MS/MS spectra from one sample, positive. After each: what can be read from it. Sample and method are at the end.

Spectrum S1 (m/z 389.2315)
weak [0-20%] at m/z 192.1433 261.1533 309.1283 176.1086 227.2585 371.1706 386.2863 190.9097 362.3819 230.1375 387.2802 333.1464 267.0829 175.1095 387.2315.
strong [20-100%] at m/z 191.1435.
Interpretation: Best ion formula, uncertain: C23H33O5+. Confidence 0.64. Elutes at 6.0 min.
Peak assignments: 191.1435: C13H19O+
Candidates for C23H36O7 [M+H-2H2O]+, with the chance of each: C=CC1(C)CC(=O)C2(O)C(C)(O1)C(O)C(OC(=O)CC)C1C(C)(C)CCC(O)C12C, p=12%; C=CC1(C)CC(=O)C2(O)C(C)(O1)C(OC(=O)CC)C(O)C1C(C)(C)CCC(O)C12C, p=6%; C=CC1(C)CC(=O)C2(O)C(C)(O1)C(OC(C)=O)C(O)C1C(C)(C)CCC(OC)C12C, p=3%; none of these, p=79%

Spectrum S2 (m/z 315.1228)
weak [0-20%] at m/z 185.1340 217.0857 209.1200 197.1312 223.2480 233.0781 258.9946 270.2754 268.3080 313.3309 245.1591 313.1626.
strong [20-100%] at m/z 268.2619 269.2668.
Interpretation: Best ion formula, uncertain: C18H19O5+. A better scan would help confirm this. Some main peaks are unassigned, so the spectrum may be mixed. Elutes at 6.0 min.

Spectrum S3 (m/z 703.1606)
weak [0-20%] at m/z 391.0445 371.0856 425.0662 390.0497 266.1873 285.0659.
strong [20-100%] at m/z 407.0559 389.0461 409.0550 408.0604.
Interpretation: Tentative formulas, best first: C31H31N2O17+ (score 0.08, explains 98%). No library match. Elutes at 6.1 min.

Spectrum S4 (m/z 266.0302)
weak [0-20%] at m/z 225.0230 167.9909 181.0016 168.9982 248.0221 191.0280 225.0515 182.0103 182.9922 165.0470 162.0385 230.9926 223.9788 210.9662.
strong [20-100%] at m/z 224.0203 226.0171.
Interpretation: Losses from the precursor: C2H2O to 224.0203. Tentative formulas, best first: C12H12NO2S2+ (score 0.25, explains 38%). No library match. Elutes at 6.1 min.

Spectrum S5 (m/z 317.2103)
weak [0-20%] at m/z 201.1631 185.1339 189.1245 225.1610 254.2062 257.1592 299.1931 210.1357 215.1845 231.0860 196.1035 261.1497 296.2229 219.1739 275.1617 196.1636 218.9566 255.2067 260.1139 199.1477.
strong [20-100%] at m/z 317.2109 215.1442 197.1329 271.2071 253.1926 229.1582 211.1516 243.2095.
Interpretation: C20H29O3+; most likely C20H28O3 as [M+H]+. No structure assigned. Elutes at 6.2 min.

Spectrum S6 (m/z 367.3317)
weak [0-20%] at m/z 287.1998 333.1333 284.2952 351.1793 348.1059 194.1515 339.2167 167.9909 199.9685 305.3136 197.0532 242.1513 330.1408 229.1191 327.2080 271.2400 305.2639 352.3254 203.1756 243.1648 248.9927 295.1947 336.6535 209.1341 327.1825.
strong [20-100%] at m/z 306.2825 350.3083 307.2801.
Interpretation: C22H43N2O2+; most likely C22H42N2O2 as [M+H]+. No structure assigned. Some main peaks are unassigned, so the spectrum may be mixed. Elutes at 6.3 min.

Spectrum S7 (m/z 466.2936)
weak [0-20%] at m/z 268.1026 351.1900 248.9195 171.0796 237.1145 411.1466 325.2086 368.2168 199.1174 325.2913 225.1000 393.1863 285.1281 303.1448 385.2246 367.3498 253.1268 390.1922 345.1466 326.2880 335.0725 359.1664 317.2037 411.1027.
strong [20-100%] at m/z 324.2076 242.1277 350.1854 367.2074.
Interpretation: Best ion formula, uncertain: C22H45NO7P+. A better scan would help confirm this. Elutes at 6.3 min.

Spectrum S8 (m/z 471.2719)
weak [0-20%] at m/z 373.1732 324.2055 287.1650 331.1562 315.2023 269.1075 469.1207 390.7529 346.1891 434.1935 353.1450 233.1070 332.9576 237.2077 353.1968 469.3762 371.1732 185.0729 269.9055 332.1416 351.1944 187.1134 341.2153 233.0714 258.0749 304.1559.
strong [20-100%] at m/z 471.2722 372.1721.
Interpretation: Best ion formula, uncertain: C26H40NaO6+. A better scan would help confirm this. Elutes at 6.3 min.

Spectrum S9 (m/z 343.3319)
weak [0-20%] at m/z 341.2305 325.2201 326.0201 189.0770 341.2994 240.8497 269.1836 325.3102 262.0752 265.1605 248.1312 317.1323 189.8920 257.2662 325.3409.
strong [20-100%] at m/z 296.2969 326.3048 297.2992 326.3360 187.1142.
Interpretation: The ion is C20H43N2O2+. A better scan would help confirm this. Some main peaks are unassigned, so the spectrum may be mixed. Elutes at 6.3 min.

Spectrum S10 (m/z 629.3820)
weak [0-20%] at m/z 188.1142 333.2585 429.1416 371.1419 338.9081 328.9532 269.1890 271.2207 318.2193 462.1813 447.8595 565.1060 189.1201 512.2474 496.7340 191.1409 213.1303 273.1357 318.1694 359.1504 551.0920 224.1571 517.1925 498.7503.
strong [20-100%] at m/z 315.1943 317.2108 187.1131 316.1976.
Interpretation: The ion is C40H53O6+. A better scan would help confirm this. Confidence 0.94. Elutes at 6.3 min.
Peak assignments: 333.2585: C25H33+; 318.2193: C20H30O3+•; 317.2108: C20H29O3+; 315.1943: C20H27O3+; 269.1890: C19H25O+

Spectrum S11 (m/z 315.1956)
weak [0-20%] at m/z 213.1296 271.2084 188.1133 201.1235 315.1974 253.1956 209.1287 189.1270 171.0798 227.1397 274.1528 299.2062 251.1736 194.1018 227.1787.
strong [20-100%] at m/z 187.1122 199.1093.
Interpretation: [M+H]+ of C20H26O3; a weak lead is CC(C)c1ccc2c(c1)C(=O)CC1C(C)(C(=O)O)CCCC21C or something close to it. Likely class: Prenol lipids. Confidence 0.58. Elutes at 6.4 min.
Peak assignments: 315.1974: C20H27O3+ precursor; 253.1956: C19H25+ (CH2O3 lost); 227.1787: C17H23+ (C3H4O3 lost); 189.1270: C13H17O+; 187.1122: C13H15O+; 171.0798: C12H11O+
Candidates for C20H26O3 [M+H]+, with the chance of each: CC(C)c1ccc2c(c1)C(=O)CC1C(C)(C(=O)O)CCCC21C, p=43%; none of these, p=57%

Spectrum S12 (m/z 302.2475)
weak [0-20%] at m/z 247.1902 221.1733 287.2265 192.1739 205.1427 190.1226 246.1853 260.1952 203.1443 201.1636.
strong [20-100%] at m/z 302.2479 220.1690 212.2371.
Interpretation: C20H32NO+; most likely C20H31NO as [M+H]+. No structure assigned. Elutes at 6.5 min.

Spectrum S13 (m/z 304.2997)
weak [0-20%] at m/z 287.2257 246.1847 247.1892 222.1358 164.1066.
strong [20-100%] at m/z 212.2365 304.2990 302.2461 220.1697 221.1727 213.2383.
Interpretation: [M]+ of C21H38N; a weak lead is Benzododecinium, CCCCCCCCCCCC[N+](C)(C)Cc1ccccc1 or something close to it. Elutes at 6.5 min.

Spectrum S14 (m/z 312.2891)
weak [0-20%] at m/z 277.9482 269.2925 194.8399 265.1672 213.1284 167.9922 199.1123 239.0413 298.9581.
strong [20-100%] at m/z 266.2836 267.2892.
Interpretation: C19H38NO2+; most likely C19H37NO2 as [M+H]+. No structure assigned. Likely class: Carboxylic acids and derivatives. Confidence 0.80. Elutes at 6.5 min.
Peak assignments: 266.2836: C18H36N+ (CH2O2 lost)

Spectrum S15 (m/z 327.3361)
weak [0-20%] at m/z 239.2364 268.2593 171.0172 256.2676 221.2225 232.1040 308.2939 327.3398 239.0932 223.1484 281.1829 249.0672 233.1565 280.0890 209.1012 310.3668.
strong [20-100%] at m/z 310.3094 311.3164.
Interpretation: C20H43N2O+; most likely C20H42N2O as [M+H]+. No structure assigned. A better scan would help confirm this. Confidence 0.80. Elutes at 6.5 min.
Peak assignments: 327.3398: C20H43N2O+ precursor; 310.3094: C20H40NO+ (NH3 lost); 239.2364: C16H31O+ (C4H12N2 lost)
Candidates for C20H42N2O [M+H]+, with the chance of each: N-(2-aminoethyl)octadecanamide, CCCCCCCCCCCCCCCCCC(=O)NCCN, p=12%; palmitoylputrescine, CCCCCCCCCCCCCCCC(=O)NCCCCN, p=10%; none of these, p=78%

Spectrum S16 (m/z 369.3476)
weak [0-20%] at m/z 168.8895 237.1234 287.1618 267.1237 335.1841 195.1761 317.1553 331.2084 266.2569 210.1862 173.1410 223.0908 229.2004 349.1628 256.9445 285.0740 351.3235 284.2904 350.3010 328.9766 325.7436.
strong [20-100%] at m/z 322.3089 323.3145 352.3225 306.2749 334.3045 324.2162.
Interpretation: Best ion formula, uncertain: C22H45N2O2+. Some main peaks are unassigned, so the spectrum may be mixed. Elutes at 6.5 min.

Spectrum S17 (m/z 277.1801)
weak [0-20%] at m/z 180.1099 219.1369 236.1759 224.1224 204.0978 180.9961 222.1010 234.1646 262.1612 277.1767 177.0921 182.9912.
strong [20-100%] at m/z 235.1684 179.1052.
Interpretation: C17H25O3+; most likely C17H24O3 as [M+H]+. No structure assigned. A better scan would help confirm this. Confidence 0.80. Elutes at 6.8 min.
Peak assignments: 277.1767: C17H25O3+ precursor; 235.1684: C15H23O2+ (C2H2O lost); 219.1369: C14H19O2+ (C3H6O lost)
Candidates for C17H24O3 [M+H]+, with the chance of each: (2,6-ditert-butyl-4-formylphenyl) acetate, CC(=O)Oc1c(C(C)(C)C)cc(C=O)cc1C(C)(C)C, p=8%; CC(=O)Oc1c(C)cc2c(c1O)C(C)CCC2C(C)C, p=3%; (2,4-ditert-butyl-6-formylphenyl) acetate, CC(=O)Oc1c(C=O)cc(C(C)(C)C)cc1C(C)(C)C, p=3%; none of these, p=86%

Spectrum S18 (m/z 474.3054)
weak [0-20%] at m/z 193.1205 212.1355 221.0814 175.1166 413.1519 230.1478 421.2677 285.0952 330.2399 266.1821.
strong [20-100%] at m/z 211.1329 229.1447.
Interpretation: The ion is C24H44NO8+. A better scan would help confirm this. Confidence 0.91. Elutes at 6.8 min.
Peak assignments: 221.0814: C12H13O4+; 211.1329: C12H19O3+

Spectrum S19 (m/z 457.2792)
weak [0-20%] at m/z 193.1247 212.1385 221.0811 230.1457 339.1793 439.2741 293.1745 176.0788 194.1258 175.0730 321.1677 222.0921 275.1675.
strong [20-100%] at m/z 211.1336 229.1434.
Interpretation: The ion is C24H41O8+. A better scan would help confirm this. Confidence 0.93. Elutes at 6.8 min.
Peak assignments: 339.1793: C18H27O6+; 293.1745: C17H25O4+; 229.1434: C12H21O4+; 221.0811: C12H13O4+; 211.1336: C12H19O3+

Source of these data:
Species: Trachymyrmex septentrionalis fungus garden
Mass spectrometer: maXis
Study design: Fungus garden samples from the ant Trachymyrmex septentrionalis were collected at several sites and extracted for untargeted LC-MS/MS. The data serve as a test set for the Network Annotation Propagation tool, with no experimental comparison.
Sample metadata: material: fungus garden; extract: dichloromethane/methanol; method: C18 reversed phase, ESI, maXis Q-TOF
Data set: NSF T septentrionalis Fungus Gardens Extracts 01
